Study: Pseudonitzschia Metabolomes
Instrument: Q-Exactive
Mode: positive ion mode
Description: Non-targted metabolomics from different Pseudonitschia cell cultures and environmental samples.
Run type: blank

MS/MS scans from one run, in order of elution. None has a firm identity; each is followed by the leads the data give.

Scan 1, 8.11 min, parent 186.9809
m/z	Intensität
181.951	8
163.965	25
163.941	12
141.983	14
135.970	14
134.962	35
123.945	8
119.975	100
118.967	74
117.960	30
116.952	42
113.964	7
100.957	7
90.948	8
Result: Reads as inorganic or metal-containing ion. Estimated probability 0.80.

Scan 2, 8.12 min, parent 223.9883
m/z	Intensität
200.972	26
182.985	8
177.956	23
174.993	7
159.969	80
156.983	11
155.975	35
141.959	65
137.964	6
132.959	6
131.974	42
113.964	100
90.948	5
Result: Reads as inorganic or metal-containing ion. Estimated probability 0.80.

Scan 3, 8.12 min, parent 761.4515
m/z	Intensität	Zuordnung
761.449	5	C37H70NaO12S+ precursor
551.250	12
535.434	100
325.235	18	C17H34NaO4+
Result: Tentatively the lipid SQDG 28:0 (C37H70O12S, [M+Na]+). A better scan would help confirm this. Estimated probability 0.53.

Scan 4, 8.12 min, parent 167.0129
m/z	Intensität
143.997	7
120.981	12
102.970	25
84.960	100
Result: Reads as inorganic or metal-containing ion. Estimated probability 0.80.

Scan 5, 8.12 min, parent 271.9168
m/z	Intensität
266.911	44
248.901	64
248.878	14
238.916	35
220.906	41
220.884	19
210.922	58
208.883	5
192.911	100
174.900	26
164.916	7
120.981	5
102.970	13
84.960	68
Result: Reads as inorganic or metal-containing ion. Estimated probability 0.80.

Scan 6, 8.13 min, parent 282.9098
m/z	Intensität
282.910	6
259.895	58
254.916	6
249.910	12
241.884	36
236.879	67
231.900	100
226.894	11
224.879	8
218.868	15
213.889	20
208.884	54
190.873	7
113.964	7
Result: Reads as inorganic or metal-containing ion. Estimated probability 0.80.

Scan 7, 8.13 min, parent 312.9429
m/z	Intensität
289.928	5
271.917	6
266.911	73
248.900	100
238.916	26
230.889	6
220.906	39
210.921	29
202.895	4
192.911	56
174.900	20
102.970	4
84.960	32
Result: Reads as inorganic or metal-containing ion. Estimated probability 0.80.

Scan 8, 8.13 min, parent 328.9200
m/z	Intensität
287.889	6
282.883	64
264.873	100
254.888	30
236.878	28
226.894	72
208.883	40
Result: Reads as inorganic or metal-containing ion. Estimated probability 0.80.

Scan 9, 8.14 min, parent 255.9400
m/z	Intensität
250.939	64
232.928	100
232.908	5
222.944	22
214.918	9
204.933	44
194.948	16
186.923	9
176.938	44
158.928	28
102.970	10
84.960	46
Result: Reads as inorganic or metal-containing ion. Estimated probability 0.80.

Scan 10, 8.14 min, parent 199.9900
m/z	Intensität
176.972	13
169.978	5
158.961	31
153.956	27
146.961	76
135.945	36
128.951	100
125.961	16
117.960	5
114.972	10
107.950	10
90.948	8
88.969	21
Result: Reads as inorganic or metal-containing ion. Estimated probability 0.80.

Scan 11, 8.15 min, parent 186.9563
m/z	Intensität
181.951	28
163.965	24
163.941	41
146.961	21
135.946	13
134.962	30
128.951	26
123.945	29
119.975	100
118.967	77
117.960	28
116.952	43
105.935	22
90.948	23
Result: Reads as inorganic or metal-containing ion. Estimated probability 0.80.

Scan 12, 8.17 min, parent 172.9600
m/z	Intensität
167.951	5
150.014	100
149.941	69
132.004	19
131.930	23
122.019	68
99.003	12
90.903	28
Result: Reads as inorganic or metal-containing ion. Estimated probability 0.80.

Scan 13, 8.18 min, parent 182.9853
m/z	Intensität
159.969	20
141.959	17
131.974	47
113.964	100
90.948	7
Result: Reads as inorganic or metal-containing ion. Estimated probability 0.80.

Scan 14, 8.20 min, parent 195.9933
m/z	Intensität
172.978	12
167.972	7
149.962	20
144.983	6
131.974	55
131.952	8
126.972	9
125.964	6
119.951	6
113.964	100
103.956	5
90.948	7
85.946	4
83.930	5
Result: Reads as inorganic or metal-containing ion. Estimated probability 0.80.

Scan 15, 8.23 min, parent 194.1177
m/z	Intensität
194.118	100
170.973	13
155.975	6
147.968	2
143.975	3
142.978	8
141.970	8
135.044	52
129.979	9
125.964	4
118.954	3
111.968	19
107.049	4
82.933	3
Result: Ion formula C11H16NO2+; adduct and structure open. A better scan would help confirm this.

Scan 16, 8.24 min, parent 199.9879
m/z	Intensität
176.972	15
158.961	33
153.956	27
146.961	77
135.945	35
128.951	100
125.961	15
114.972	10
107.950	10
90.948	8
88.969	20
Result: Reads as inorganic or metal-containing ion. Estimated probability 0.80.

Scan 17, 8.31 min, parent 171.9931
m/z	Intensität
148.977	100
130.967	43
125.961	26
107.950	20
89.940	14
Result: Reads as inorganic or metal-containing ion. Estimated probability 0.80.

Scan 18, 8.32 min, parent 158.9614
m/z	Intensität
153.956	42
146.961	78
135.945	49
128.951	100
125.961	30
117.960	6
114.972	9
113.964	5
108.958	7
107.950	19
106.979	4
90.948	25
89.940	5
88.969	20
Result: Reads as inorganic or metal-containing ion. Estimated probability 0.80.

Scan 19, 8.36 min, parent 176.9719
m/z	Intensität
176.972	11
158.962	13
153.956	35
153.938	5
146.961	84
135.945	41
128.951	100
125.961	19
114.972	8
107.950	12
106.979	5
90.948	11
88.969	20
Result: Reads as inorganic or metal-containing ion. Estimated probability 0.80.

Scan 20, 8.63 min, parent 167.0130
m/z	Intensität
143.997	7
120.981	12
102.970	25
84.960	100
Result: Reads as inorganic or metal-containing ion. Estimated probability 0.80.

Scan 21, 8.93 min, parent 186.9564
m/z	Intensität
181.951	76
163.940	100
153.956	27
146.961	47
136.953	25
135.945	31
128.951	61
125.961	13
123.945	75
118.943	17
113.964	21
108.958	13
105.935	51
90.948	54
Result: Reads as inorganic or metal-containing ion. Estimated probability 0.80.
